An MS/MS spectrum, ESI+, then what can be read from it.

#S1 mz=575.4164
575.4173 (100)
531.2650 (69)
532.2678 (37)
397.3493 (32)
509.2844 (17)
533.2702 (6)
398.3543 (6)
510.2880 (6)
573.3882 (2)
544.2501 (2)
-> Composition C29H60NaO9+; not identified further. This ion alone may not settle the call. RT = 7.5 min

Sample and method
Source: Homo sapiens
Mass spectrometer: maXis
Study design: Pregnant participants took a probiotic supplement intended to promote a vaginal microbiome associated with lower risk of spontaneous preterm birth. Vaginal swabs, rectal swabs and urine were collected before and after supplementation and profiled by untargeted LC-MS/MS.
Run details: method: C18 RP-UHPLC, positive, Bruker maXis Impact; material: rectal swab; clinical group: pregnant; treatment: after probiotic supplement
Title: Seed - Probiotic Supplement During Pregnancy
Tags: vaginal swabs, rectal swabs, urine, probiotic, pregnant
